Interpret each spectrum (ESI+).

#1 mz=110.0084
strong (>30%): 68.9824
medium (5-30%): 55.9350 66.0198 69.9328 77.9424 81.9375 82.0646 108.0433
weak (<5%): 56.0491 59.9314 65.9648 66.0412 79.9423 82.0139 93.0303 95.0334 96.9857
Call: Reads as inorganic or metal-containing ion.

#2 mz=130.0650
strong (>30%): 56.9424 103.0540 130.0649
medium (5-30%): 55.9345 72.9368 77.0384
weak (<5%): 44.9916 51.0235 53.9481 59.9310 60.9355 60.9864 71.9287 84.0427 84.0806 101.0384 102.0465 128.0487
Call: The ion is C9H8N+. May be an in-source fragment.
Assigned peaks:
51.0235: C4H3+ (C5H5N lost)
77.0384: C6H5+ (C3H3N lost)
103.0540: C8H7+ (HCN lost)
130.0649: C9H8N+ precursor

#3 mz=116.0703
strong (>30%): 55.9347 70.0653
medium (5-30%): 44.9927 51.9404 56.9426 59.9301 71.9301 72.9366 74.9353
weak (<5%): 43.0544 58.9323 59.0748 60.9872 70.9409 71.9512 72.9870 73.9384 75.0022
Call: [M+H]+ of C5H9NO2, probably Proline, O=C(O)C1CCCN1. Some main peaks are unassigned, so the spectrum may be mixed.

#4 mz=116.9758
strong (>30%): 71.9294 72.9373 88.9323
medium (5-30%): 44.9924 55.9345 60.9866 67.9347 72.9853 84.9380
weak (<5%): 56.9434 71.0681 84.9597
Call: Reads as inorganic or metal-containing ion.

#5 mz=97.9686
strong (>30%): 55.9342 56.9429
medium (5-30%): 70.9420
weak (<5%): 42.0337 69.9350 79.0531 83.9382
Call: Reads as inorganic or metal-containing ion.

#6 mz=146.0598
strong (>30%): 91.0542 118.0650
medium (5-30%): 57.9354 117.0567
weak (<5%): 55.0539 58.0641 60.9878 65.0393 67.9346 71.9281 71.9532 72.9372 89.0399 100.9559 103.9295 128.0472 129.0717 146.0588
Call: Ion formula probably C9H8NO+. The call may need more than this one scan.
Assigned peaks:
91.0542: C7H7+ (C2HNO lost)
117.0567: C8H7N+•
118.0650: C8H8N+ (CO lost)
146.0588: C9H8NO+ precursor

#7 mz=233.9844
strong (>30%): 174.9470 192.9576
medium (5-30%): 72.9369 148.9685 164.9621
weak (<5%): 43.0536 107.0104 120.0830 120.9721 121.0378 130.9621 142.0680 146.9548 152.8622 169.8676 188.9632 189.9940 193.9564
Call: Reads as inorganic or metal-containing ion.

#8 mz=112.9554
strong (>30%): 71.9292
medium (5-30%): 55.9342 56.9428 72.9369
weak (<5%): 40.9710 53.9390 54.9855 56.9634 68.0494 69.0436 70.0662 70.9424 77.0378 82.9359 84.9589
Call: Reads as inorganic or metal-containing ion.

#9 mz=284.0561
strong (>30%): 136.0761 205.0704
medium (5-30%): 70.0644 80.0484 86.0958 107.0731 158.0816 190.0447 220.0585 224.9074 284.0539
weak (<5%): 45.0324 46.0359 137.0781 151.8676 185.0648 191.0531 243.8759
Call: Tentatively Cc1c(OCC(F)(F)F)ccnc1CS(C)(=O)=O (C10H12F3NO3S, [M+H]+). Likely class: Pyridines and derivatives.
Assigned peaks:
70.0644: C4H8N+
80.0484: C5H6N+
86.0958: C5H12N+ (C5HF3O3S lost)
158.0816: C7H12NO3+ (C3HF3S lost)
205.0704: C9H10F3NO+•
220.0585: C9H9F3NO2+ (CH4OS lost)
284.0539: C10H13F3NO3S+ precursor
Candidates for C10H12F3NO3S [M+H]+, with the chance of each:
Cc1c(OCC(F)(F)F)ccnc1CS(C)(=O)=O: 0.54
Cc1c(OCC(F)(F)F)ccnc1CS(=O)CO: 0.08
other: 0.38

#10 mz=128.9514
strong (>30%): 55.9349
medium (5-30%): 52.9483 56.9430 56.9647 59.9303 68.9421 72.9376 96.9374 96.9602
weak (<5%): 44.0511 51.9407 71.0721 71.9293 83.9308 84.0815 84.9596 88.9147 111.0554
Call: Reads as inorganic or metal-containing ion.

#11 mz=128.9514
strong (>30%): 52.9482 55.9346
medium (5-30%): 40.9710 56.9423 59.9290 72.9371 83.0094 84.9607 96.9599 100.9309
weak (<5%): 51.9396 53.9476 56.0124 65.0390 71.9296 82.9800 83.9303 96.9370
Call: Reads as inorganic or metal-containing ion.

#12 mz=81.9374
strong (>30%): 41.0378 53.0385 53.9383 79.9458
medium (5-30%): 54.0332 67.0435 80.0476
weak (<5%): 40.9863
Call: Formula: undetermined. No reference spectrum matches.

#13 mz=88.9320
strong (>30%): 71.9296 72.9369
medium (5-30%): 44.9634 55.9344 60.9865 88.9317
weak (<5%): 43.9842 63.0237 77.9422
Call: Reads as inorganic or metal-containing ion.

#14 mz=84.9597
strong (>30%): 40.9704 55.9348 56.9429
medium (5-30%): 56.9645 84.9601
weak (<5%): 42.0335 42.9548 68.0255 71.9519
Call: Reads as inorganic or metal-containing ion.

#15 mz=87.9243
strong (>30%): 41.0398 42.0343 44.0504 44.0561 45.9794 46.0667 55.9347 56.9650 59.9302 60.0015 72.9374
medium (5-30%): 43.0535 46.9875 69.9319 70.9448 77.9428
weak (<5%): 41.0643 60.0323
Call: Precursor loses CO to 59.9302. Formula: undetermined. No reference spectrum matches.

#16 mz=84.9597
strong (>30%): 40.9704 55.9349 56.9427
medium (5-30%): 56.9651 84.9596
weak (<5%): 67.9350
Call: Reads as inorganic or metal-containing ion.

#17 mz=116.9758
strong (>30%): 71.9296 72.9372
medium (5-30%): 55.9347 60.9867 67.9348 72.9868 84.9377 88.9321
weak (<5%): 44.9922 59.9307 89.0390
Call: Reads as inorganic or metal-containing ion.

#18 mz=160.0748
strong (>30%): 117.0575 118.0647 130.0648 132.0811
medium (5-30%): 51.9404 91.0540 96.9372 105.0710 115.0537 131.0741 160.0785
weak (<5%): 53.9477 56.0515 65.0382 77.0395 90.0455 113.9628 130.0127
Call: Likely Indole-3-acetaldehyde, O=CCc1c[nH]c2ccccc12 or a close isomer (C10H9NO, [M+H]+). Likely class: Indoles and derivatives.
Assigned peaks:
77.0395: C6H5+ (C4H5NO lost)
91.0540: C7H7+ (C3H3NO lost)
115.0537: C9H7+ (CH3NO lost)
117.0575: C8H7N+•
118.0647: C8H8N+ (C2H2O lost)
130.0648: C9H8N+ (CH2O lost)
132.0811: C9H10N+ (CO lost)
Candidates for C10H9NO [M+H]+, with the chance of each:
Indole-3-acetaldehyde, O=CCc1c[nH]c2ccccc12: 0.38
other: 0.62

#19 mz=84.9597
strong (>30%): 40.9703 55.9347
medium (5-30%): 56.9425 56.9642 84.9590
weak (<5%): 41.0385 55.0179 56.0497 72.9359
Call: Reads as inorganic or metal-containing ion.

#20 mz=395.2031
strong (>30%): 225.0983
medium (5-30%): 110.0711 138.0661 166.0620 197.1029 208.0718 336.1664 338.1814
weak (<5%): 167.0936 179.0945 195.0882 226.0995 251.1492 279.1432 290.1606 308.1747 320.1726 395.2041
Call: Likely formula C17H26N6O5 ([M+H]+, ion C17H27N6O5+).
Assigned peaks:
110.0711: C5H8N3+
138.0661: C6H8N3O+
195.0882: C8H11N4O2+
197.1029: C8H13N4O2+ (C9H14N2O3 lost)
208.0718: C9H10N3O3+ (C8H17N3O2 lost)
225.0983: C9H13N4O3+ (C8H14N2O2 lost)
251.1492: C12H19N4O2+ (C5H8N2O3 lost)
290.1606: C14H20N5O2+ (C3H7NO3 lost)
336.1664: C15H22N5O4+ (C2H5NO lost)
338.1814: C15H24N5O4+ (C2H3NO lost)
395.2041: C17H27N6O5+ precursor

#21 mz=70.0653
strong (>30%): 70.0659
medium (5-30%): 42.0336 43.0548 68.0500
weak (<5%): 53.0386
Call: Likely formula C4H7N ([M+H]+, ion C4H8N+).
Assigned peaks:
42.0336: C2H4N+ (C2H4 lost)
43.0548: C3H7+ (HCN lost)
53.0386: C4H5+ (NH3 lost)
70.0659: C4H8N+ precursor
Candidates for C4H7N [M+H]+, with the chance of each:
1-Pyrroline, C1=NCCC1: 0.25
3-methyl-1,2-dihydroazete, CC1=CNC1: 0.06
Butyronitrile, CCCC#N: 0.05
other: 0.64

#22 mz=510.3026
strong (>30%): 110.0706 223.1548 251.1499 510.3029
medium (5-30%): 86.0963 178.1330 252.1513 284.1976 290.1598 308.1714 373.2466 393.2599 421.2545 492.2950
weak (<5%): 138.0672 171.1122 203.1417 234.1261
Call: Tentatively CC(C)CC(NC(=O)CNC(=O)C(CC(C)C)NC(=O)C(N)Cc1cnc[nH]1)C(=O)NC(C)C(=O)O or a related isomer (C23H39N7O6, [M+H]+). Likely class: Polypeptides.
Assigned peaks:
86.0963: C5H12N+
110.0706: C5H8N3+
178.1330: C10H16N3+
223.1548: C11H19N4O+
251.1499: C12H19N4O2+
290.1598: C13H24NO6+
308.1714: C14H22N5O3+
393.2599: C19H33N6O3+ (C4H7NO3 lost)
421.2545: C20H33N6O4+ (C3H7NO2 lost)
510.3029: C23H40N7O6+ precursor
Candidates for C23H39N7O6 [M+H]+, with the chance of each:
CC(C)CC(NC(=O)CNC(=O)C(CC(C)C)NC(=O)C(N)Cc1cnc[nH]1)C(=O)NC(C)C(=O)O: 0.32
CCC(C)C(NC(=O)C(N)Cc1cnc[nH]1)C(=O)NCC(=O)NC(CC(C)C)C(=O)NC(C)C(=O)O (in silico): 0.03
other: 0.65

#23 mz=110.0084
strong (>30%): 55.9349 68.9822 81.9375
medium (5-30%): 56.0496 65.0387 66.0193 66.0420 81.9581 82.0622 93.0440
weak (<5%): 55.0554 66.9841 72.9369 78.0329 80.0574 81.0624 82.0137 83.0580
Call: Reads as inorganic or metal-containing ion.

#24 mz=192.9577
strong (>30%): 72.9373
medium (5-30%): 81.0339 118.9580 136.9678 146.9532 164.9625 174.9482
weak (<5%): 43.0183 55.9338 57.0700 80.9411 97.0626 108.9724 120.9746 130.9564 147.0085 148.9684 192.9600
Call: Reads as inorganic or metal-containing ion.

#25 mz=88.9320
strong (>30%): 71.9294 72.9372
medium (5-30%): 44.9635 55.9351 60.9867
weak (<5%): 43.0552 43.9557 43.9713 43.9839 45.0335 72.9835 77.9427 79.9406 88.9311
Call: Reads as inorganic or metal-containing ion.

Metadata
Organism: Homo sapiens
Acquired on: 6545 Q-TOF LC/MS
This injection: dose: 05 uL injection
Project: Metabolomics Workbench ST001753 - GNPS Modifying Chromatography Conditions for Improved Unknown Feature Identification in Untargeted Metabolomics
